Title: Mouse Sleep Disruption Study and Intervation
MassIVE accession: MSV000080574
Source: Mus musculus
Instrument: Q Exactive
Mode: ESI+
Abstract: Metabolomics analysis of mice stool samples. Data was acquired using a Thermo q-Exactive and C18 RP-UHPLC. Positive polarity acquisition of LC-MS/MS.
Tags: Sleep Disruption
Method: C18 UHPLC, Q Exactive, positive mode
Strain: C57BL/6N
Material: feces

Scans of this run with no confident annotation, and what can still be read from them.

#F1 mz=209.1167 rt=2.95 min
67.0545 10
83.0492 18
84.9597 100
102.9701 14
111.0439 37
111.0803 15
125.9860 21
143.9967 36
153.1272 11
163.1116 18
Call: Tentative composition C12H17O3+. May be an in-source fragment. Some main peaks are unassigned, so the spectrum may be mixed.

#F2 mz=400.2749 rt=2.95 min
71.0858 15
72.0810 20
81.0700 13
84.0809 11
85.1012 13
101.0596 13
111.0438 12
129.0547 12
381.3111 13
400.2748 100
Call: By mass alone: 85.1012 C6H13+, 84.0809 C5H10N+, 81.0700 C6H9+, 72.0810 C4H10N+, 71.0858 C5H11+. Often a marker: 84.0809 (lysine or pipecolate immonium); isomers are possible. Formula: undetermined. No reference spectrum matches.

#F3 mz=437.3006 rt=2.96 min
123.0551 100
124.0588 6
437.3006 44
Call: Candidate ion formulas, none certain: C24H41N2O5+ 0.64. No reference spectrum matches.

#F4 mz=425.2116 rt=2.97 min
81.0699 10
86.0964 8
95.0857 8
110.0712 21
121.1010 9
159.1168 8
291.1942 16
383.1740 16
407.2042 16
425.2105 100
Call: Tentative composition C18H29N6O6+. The call may need more than this one scan. Confidence 0.54.
Possible structures for C18H28N6O6 [M+H]+ (probability): Ser-Arg-Tyr, NC(N)=NCCCC(NC(=O)C(N)CO)C(=O)NC(Cc1ccc(O)cc1)C(=O)O: 0.16; something else: 0.84
Peak formulas, by exact mass: 81.0699 = C6H9+; 86.0964 = C5H12N+; 95.0857 = C7H11+; 110.0712 = C5H8N3+; 159.1168 = C12H15+; 407.2042 = C18H27N6O5+ (H2O lost); 425.2105 = precursor

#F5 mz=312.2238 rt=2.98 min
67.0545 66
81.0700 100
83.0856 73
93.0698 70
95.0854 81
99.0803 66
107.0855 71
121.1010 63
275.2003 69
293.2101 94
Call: By mass alone: 107.0855 C8H11+, 95.0854 C7H11+, 93.0698 C7H9+, 83.0856 C6H11+, 81.0700 C6H9+, 67.0545 C5H7+. Formula: undetermined. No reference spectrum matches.

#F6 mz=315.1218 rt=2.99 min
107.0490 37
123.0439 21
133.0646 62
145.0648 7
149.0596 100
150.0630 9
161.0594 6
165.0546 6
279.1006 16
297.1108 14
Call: Ion C18H19O5+, likely [M+H]+ of C18H18O5; structure open. Likely class: Furanoid lignans. Confidence 0.98.
Possible structures for C18H18O5 [M+H]+ (probability): 4-Hydroxyenterolactone, O=C1OCC(Cc2cccc(O)c2)C1Cc1ccc(O)c(O)c1: 0.23; 4'-Hydroxyenterolactone, O=C1OCC(Cc2ccc(O)c(O)c2)C1Cc1cccc(O)c1: 0.20; 5-Hydroxyenterolactone, O=C1OCC(Cc2cccc(O)c2)C1Cc1cc(O)cc(O)c1: 0.06; 2'-Hydroxyenterolactone, O=C1OCC(Cc2cccc(O)c2O)C1Cc1cccc(O)c1: 0.05; something else: 0.46
Peak formulas, by exact mass: 107.0490 = C7H7O+; 123.0439 = C7H7O2+; 133.0646 = C9H9O+; 145.0648 = C10H9O+; 149.0596 = C9H9O2+; 161.0594 = C10H9O2+; 165.0546 = C9H9O3+; 279.1006 = C18H15O3+ (2 H2O lost); 297.1108 = C18H17O4+ (H2O lost)

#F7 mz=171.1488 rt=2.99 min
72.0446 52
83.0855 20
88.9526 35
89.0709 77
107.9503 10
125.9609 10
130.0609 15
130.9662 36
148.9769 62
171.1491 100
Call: Composition C9H19N2O+; not identified further.

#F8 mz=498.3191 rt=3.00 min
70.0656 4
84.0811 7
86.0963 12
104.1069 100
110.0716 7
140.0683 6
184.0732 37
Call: A weak lead: LPC 15:0;O, C23H48NO8P, [M+H]+. A better scan would help confirm this. Confidence 0.80.
Peak formulas, by exact mass: 70.0656 = C4H8N+; 84.0811 = C5H10N+; 86.0963 = C5H12N+; 104.1069 = C5H14NO+; 184.0732 = C5H15NO4P+

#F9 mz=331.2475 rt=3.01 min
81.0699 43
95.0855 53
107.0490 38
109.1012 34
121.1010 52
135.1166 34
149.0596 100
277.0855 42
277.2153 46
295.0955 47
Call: Losses from the precursor: 3 H2O to 277.2153. By mass alone: 135.1166 C10H15+, 109.1012 C8H13+, 95.0855 C7H11+, 81.0699 C6H9+. Formula: undetermined. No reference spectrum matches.

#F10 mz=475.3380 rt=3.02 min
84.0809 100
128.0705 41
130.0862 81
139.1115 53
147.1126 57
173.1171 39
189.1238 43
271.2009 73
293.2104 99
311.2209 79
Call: Tentative composition C24H47N2O7+. Confidence 0.59.
Peak formulas, by exact mass: 84.0809 = C5H10N+; 128.0705 = C6H10NO2+; 130.0862 = C6H12NO2+; 139.1115 = C9H15O+; 147.1126 = C6H15N2O2+; 173.1171 = C9H17O3+; 189.1238 = C8H17N2O3+; 271.2009 = C14H27N2O3+; 311.2209 = C18H31O4+

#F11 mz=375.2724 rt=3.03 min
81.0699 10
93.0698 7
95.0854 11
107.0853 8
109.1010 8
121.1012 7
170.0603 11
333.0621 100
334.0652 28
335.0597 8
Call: By mass alone: 109.1010 C8H13+, 107.0853 C8H11+, 95.0854 C7H11+, 93.0698 C7H9+, 81.0699 C6H9+. Formula: undetermined. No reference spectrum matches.

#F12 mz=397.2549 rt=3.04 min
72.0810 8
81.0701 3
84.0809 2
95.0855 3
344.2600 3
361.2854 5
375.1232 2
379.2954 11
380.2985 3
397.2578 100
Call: By mass alone: 95.0855 C7H11+, 84.0809 C5H10N+, 81.0701 C6H9+, 72.0810 C4H10N+. Often a marker: 84.0809 (lysine or pipecolate immonium); isomers are possible. Formula: undetermined. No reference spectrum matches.

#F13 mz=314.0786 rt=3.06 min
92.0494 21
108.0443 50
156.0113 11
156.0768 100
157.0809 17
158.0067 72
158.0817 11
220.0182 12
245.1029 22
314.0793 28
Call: By mass alone: 158.0817 C7H12NO3+, 92.0494 C6H6N+. Formula: undetermined. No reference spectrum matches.

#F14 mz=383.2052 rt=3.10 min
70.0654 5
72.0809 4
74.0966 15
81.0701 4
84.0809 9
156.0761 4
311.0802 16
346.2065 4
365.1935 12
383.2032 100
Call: Losses from the precursor: H2O to 365.1935. By mass alone: 84.0809 C5H10N+, 81.0701 C6H9+, 74.0966 C4H12N+, 72.0809 C4H10N+, 70.0654 C4H8N+. Often a marker: 84.0809 (lysine or pipecolate immonium), 70.0654 (proline immonium); isomers are possible. Formula: undetermined. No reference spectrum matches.

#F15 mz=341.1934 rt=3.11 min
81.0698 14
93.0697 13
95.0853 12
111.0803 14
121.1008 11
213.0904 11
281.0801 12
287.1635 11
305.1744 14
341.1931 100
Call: Losses from the precursor: 2 H2O to 305.1744, 3 H2O to 287.1635. By mass alone: 95.0853 C7H11+, 93.0697 C7H9+, 81.0698 C6H9+. Formula: undetermined. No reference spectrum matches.

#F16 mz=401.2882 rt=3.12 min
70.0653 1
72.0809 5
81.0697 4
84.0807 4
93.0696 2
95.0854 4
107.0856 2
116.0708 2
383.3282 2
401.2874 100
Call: By mass alone: 116.0708 C5H10NO2+, 107.0856 C8H11+, 95.0854 C7H11+, 93.0696 C7H9+, 84.0807 C5H10N+, 81.0697 C6H9+, 72.0809 C4H10N+, 70.0653 C4H8N+. Often a marker: 84.0807 (lysine or pipecolate immonium), 70.0653 (proline immonium); isomers are possible. Formula: undetermined. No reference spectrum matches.

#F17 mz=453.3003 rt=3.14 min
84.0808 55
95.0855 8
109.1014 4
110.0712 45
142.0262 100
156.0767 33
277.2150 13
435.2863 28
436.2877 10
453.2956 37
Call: By mass alone: 95.0855 C7H11+, 84.0808 C5H10N+. Often a marker: 84.0808 (lysine or pipecolate immonium); isomers are possible. Formula: undetermined. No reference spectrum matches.

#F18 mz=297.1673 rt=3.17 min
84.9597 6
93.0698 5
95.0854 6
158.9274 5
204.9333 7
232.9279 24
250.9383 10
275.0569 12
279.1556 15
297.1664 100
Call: Losses from the precursor: H2O to 279.1556. By mass alone: 95.0854 C7H11+, 93.0698 C7H9+. Formula: undetermined. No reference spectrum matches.

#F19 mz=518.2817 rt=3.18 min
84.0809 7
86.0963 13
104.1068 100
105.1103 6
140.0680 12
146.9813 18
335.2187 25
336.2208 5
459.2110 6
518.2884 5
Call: Ion C23H46NNaO8P+, likely [M+Na]+ of C23H46NO8P; structure open. Likely class: Glycerophospholipids. Confidence 0.78.
Peak formulas, by exact mass: 84.0809 = C5H10N+; 86.0963 = C5H12N+; 104.1068 = C5H14NO+; 140.0680 = C5H11NNaO2+; 146.9813 = C2H5NaO4P+; 459.2110 = C20H37NaO8P+ (C3H9N lost); 518.2884 = precursor

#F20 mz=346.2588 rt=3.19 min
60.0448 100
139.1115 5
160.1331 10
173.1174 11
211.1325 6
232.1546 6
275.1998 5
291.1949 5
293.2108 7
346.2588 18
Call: Tentative composition C18H36NO5+. A better scan would help confirm this. Confidence 0.72.
Peak formulas, by exact mass: 60.0448 = C2H6NO+; 139.1115 = C9H15O+; 160.1331 = C8H18NO2+; 173.1174 = C9H17O3+; 232.1546 = C11H22NO4+; 275.1998 = C18H27O2+ (H9NO3 lost); 293.2108 = C18H29O3+ (2 H2O + NH3 lost); 346.2588 = precursor

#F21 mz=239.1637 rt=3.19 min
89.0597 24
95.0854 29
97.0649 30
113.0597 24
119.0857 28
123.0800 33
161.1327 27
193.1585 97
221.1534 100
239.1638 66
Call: Losses from the precursor: H2O to 221.1534, CH2O2 to 193.1585. By mass alone: 161.1327 C12H17+, 119.0857 C9H11+, 95.0854 C7H11+, 89.0597 C4H9O2+. Often a marker: 89.0597 (polyethylene glycol unit); isomers are possible. Formula: undetermined. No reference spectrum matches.

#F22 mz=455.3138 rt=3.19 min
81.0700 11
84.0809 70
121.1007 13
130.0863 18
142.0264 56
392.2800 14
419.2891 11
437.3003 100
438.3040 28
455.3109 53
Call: By mass alone: 84.0809 C5H10N+, 81.0700 C6H9+. Often a marker: 84.0809 (lysine or pipecolate immonium); isomers are possible. Formula: undetermined. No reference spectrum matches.

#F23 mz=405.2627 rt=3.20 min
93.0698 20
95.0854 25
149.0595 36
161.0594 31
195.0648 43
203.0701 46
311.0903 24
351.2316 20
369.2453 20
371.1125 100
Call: Ion C24H37O5+, likely [M+H]+ of C24H36O5; structure open. Confidence 0.77.
Peak formulas, by exact mass: 93.0698 = C7H9+; 95.0854 = C7H11+; 149.0595 = C9H9O2+; 161.0594 = C10H9O2+; 195.0648 = C10H11O4+; 203.0701 = C12H11O3+; 351.2316 = C24H31O2+ (3 H2O lost)

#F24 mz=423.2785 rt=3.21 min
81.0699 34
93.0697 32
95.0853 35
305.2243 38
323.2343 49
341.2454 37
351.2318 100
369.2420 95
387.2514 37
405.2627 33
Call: By mass alone: 95.0853 C7H11+, 93.0697 C7H9+, 81.0699 C6H9+. Formula: undetermined. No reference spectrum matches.

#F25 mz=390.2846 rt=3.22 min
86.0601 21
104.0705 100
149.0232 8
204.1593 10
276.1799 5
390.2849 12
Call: Candidate ion formulas, none certain: C20H40NO6+ 0.78. Assuming C20H40NO6+: fragments: 276.1799 C13H26NO5+, 204.1593 C10H22NO3+, 149.0232 C8H5O3+, 104.0705 C4H10NO2+, 86.0601 C4H8NO+. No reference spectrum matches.

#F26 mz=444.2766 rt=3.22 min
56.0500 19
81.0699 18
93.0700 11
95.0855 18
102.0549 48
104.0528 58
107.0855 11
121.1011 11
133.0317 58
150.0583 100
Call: Candidate ion formulas, none certain: C23H42NO5S+ 0.58. Assuming C23H42NO5S+: assigned ions: 150.0583 C5H12NO2S+, 133.0317 C5H9O2S+, 107.0855 C8H11+, 104.0528 C4H10NS+, 102.0549 C4H8NO2+, 95.0855 C7H11+, 93.0700 C7H9+, 81.0699 C6H9+, 56.0500 C3H6N+. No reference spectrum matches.

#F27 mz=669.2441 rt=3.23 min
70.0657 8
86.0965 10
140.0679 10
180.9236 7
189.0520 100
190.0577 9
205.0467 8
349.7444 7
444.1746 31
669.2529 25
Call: By mass alone: 86.0965 C5H12N+, 70.0657 C4H8N+. Formula: undetermined. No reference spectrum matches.

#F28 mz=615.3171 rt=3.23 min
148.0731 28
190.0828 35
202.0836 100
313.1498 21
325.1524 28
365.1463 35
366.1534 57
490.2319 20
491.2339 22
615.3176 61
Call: Tentatively Urobilinogen, CCC1=C(C)C(Cc2[nH]c(Cc3[nH]c(CC4NC(=O)C(C)=C4CC)c(C)c3CCC(=O)O)c(CCC(=O)O)c2C)NC1=O (C33H44N4O6, [M+Na]+). Likely class: Tetrapyrroles and derivatives. Confidence 0.62.
Possible structures for C33H44N4O6 [M+Na]+ (probability): Urobilinogen, CCC1=C(C)C(Cc2[nH]c(Cc3[nH]c(CC4NC(=O)C(C)=C4CC)c(C)c3CCC(=O)O)c(CCC(=O)O)c2C)NC1=O: 0.62; CCC1=C(C)C(Cc2[nH]c(Cc3[nH]c(CC4NC(=O)C(CC)=C4C)c(C)c3CCC(=O)O)c(CCC(=O)O)c2C)NC1=O: 0.04; something else: 0.34
Peak formulas, by exact mass: 148.0731 = C7H11NNaO+; 615.3176 = precursor

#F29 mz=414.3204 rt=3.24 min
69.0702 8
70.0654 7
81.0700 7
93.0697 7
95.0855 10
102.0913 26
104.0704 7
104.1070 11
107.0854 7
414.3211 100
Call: Tentative composition C23H44NO5+. Confidence 0.50.
Peak formulas, by exact mass: 69.0702 = C5H9+; 70.0654 = C4H8N+; 81.0700 = C6H9+; 93.0697 = C7H9+; 95.0855 = C7H11+; 102.0913 = C5H12NO+; 104.0704 = C4H10NO2+; 104.1070 = C5H14NO+; 107.0854 = C8H11+; 414.3211 = precursor

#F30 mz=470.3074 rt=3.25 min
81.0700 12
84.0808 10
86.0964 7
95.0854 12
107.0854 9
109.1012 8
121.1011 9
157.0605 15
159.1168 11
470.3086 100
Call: By mass alone: 159.1168 C12H15+, 109.1012 C8H13+, 107.0854 C8H11+, 95.0854 C7H11+, 86.0964 C5H12N+, 84.0808 C5H10N+, 81.0700 C6H9+. Often a marker: 86.0964 (leucine or isoleucine immonium), 84.0808 (lysine or pipecolate immonium); isomers are possible. Formula: undetermined. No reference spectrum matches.

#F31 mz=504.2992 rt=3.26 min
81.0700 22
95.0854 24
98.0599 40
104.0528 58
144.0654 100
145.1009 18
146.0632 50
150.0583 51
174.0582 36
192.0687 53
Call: Ion C25H46NO7S+, likely [M+H]+ of C25H45NO7S; structure open. Confidence 0.73.
Peak formulas, by exact mass: 81.0700 = C6H9+; 95.0854 = C7H11+; 98.0599 = C5H8NO+; 104.0528 = C4H10NS+; 144.0654 = C6H10NO3+; 145.1009 = C11H13+; 146.0632 = C6H12NOS+; 150.0583 = C5H12NO2S+; 174.0582 = C7H12NO2S+; 192.0687 = C7H14NO3S+

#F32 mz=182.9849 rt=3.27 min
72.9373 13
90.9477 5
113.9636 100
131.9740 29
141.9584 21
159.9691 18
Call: Reads as inorganic or metal-containing ion. Confidence 0.80.

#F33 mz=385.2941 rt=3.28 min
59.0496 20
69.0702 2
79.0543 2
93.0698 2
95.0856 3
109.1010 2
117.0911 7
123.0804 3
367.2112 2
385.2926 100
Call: Tentative composition C22H41O5+. A better scan would help confirm this. Confidence 0.73.
Peak formulas, by exact mass: 59.0496 = C3H7O+; 69.0702 = C5H9+; 79.0543 = C6H7+; 93.0698 = C7H9+; 95.0856 = C7H11+; 109.1010 = C8H13+; 117.0911 = C6H13O2+; 123.0804 = C8H11O+; 385.2926 = precursor

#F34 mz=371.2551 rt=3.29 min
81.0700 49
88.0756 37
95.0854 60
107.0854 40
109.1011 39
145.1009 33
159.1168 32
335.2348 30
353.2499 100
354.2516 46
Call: Ion C24H35O3+, likely [M+H-2H2O]+ of C24H38O5; structure open. A better scan would help confirm this. Confidence 0.71.
Possible structures for C24H38O5 [M+H-2H2O]+ (probability): 3-alpha-7-beta-12-keto, CC(CCC(=O)O)C1CCC2C3C(O)CC4CC(O)CCC4(C)C3CC(=O)C12C: 0.23; CC(CCC(=O)O)C1CCC2C3C(=O)C(O)C4CC(O)CCC4(C)C3CCC12C: 0.03; something else: 0.74
Peak formulas, by exact mass: 81.0700 = C6H9+; 95.0854 = C7H11+; 107.0854 = C8H11+; 109.1011 = C8H13+; 145.1009 = C11H13+; 159.1168 = C12H15+; 335.2348 = C24H31O+ (2 H2O lost); 353.2499 = C24H33O2+ (H2O lost)
